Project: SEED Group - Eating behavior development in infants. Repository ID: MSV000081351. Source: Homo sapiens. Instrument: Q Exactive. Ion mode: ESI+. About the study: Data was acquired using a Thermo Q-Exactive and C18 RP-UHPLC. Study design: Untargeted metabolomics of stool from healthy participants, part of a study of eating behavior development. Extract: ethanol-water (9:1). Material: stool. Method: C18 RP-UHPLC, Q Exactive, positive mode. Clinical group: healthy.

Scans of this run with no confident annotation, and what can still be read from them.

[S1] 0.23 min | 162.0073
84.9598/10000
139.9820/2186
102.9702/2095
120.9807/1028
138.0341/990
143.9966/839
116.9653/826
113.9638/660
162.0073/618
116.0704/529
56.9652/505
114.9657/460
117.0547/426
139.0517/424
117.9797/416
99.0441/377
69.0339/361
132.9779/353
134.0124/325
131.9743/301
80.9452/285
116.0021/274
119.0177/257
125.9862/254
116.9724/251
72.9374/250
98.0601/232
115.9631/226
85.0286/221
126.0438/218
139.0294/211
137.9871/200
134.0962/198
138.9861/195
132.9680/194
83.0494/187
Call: Reads as metal adduct ion. Confidence 0.64.

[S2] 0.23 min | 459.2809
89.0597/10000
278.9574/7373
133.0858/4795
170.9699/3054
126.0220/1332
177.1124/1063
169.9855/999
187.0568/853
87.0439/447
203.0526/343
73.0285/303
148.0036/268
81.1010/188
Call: Likely decaethylene glycol, OCCOCCOCCOCCOCCOCCOCCOCCOCCOCCO (C20H42O11, [M+H]+). Class: Organooxygen compounds. Confidence 0.78.
Candidates for C20H42O11 [M+H]+, with the chance of each: 78% decaethylene glycol, OCCOCCOCCOCCOCCOCCOCCOCCOCCOCCO; 22% not listed
Fragment ions: 87.0439 = C4H7O2+; 89.0597 = C4H9O2+; 177.1124 = C8H17O4+

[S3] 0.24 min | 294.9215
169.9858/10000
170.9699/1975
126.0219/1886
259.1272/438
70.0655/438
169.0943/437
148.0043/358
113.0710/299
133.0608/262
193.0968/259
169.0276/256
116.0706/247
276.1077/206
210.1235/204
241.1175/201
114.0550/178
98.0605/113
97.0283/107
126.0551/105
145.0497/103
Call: Reads as inorganic or metal-containing ion. A better scan would help confirm this. Confidence 0.78.

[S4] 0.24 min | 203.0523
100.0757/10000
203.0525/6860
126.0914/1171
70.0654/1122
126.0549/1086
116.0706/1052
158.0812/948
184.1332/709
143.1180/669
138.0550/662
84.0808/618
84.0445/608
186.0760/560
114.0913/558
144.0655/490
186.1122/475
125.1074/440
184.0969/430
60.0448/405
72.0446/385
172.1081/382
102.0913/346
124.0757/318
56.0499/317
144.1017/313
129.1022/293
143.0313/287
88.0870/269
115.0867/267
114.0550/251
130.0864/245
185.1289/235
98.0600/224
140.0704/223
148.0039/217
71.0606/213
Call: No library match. Formula: undetermined. Low-mass fragments fit 138.0550 C7H8NO2+, 126.0549 C6H8NO2+, 84.0445 C4H6NO+.

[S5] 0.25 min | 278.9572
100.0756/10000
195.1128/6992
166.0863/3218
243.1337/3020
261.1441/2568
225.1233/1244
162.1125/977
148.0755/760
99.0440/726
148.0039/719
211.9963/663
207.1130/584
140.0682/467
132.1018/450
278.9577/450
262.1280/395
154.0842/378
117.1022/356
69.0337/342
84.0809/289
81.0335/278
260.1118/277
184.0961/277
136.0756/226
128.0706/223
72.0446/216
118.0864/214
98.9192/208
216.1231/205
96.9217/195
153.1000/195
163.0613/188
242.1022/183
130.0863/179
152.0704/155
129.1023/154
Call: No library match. Formula: undetermined.

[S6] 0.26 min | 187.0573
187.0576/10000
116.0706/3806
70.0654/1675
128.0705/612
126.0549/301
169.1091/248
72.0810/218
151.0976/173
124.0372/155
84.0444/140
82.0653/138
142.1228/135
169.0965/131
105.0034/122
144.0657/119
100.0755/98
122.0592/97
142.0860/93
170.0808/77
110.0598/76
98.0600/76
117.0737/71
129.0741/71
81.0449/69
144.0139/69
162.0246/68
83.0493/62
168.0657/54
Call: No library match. Formula: undetermined.

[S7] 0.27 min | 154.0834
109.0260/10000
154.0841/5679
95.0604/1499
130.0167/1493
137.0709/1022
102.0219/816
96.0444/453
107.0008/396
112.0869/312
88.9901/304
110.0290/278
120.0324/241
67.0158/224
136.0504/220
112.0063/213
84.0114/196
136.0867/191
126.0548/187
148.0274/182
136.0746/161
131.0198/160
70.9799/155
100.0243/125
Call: Ion C6H13NNaO2+, likely [M+Na]+ of C6H13NO2; structure open. This ion alone may not settle the call. Confidence 0.81.
Fragment ions: 109.0260 = C4H6NaO2+ (C2H7N lost); 154.0841 = C6H13NNaO2+ precursor

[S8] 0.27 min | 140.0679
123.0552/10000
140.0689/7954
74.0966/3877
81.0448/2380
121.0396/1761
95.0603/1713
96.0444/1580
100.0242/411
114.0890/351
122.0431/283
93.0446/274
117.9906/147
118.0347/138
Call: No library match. Formula: undetermined. Low-mass fragments fit 96.0444 C5H6NO+, 95.0603 C5H7N2+, 81.0448 C4H5N2+.

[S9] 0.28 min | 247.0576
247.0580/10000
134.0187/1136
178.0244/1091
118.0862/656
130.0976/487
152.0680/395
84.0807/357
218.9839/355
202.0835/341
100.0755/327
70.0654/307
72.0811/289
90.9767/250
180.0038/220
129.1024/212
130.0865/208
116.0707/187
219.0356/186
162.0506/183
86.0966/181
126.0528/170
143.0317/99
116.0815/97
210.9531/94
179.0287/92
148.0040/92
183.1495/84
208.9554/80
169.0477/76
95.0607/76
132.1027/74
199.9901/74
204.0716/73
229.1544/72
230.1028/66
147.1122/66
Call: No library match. Formula: undetermined. Low-mass fragments fit 130.0976 C5H12N3O+, 130.0865 C6H12NO2+, 118.0862 C5H12NO2+, 116.0815 C4H10N3O+, 116.0707 C5H10NO2+, 100.0755 C5H10NO+, 95.0607 C5H7N2+, 86.0966 C5H12N+, 84.0807 C5H10N+, 72.0811 C4H10N+, 70.0654 C4H8N+. Possible markers: 86.0966 (leucine or isoleucine immonium), 84.0807 (lysine or pipecolate immonium), 70.0654 (proline immonium).

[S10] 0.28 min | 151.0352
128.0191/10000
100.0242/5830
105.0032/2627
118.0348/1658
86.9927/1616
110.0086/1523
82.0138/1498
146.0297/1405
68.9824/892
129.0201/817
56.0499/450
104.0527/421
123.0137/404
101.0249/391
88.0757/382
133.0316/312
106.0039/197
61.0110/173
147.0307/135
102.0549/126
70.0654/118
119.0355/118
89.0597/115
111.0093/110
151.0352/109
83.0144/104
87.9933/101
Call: Reads as magnesium adduct ion (MgC5H7N2O2+). Confidence 0.79.

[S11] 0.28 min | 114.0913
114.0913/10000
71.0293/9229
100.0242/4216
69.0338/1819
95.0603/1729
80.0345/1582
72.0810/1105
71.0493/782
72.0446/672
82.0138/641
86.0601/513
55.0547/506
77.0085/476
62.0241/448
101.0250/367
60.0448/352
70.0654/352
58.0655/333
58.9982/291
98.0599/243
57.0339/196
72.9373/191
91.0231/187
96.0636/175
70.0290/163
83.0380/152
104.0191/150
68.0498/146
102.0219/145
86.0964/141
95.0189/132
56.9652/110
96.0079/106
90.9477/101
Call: Composition C6H12NO+; not identified further. Some main peaks are unassigned, so the spectrum may be mixed.

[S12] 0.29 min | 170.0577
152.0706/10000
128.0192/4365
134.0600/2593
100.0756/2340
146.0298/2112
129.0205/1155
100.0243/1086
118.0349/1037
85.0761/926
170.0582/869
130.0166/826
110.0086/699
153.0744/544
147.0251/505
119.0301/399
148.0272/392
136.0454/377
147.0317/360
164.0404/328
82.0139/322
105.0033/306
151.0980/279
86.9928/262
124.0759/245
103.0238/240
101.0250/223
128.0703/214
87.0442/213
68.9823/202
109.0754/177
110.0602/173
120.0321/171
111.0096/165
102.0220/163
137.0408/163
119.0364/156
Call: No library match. Formula: undetermined.

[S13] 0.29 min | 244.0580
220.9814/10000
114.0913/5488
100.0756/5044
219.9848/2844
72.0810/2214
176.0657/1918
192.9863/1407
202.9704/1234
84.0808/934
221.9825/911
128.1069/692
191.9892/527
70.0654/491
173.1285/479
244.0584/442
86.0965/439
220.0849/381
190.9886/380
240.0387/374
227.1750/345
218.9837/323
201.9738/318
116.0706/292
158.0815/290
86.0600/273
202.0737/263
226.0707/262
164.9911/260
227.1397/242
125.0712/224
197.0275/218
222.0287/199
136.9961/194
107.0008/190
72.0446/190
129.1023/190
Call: Tentative composition C8H15KNO5+. This ion alone may not settle the call.

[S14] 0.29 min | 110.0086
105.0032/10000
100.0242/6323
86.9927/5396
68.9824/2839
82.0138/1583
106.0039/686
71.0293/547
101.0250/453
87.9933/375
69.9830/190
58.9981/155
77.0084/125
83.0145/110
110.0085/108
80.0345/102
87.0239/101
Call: Reads as magnesium adduct ion (MgC3H4NO2+). Confidence 0.96.

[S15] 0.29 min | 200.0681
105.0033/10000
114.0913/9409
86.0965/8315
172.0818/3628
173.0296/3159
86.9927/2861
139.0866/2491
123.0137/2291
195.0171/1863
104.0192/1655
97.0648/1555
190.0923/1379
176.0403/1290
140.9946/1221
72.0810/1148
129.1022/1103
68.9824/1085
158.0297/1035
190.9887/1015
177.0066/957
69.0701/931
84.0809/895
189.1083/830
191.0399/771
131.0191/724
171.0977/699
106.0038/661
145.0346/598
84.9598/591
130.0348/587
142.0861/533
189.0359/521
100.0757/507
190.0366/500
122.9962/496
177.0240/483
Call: Tentative composition C7H15KNO3+. This ion alone may not settle the call. Some main peaks are unassigned, so the spectrum may be mixed.

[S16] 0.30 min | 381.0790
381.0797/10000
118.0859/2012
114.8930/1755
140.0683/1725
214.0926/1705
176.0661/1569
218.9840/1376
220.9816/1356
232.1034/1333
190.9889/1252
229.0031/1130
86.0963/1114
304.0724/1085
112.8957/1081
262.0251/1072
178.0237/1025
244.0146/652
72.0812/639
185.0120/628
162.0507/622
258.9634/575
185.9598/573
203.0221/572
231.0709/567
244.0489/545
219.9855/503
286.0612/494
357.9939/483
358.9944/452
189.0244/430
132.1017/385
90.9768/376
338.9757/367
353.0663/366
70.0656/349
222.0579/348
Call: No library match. Formula: undetermined. Low-mass fragments fit 132.1017 C6H14NO2+, 118.0859 C5H12NO2+, 86.0963 C5H12N+, 72.0812 C4H10N+, 70.0656 C4H8N+. Possible markers: 86.0963 (leucine or isoleucine immonium), 70.0656 (proline immonium).
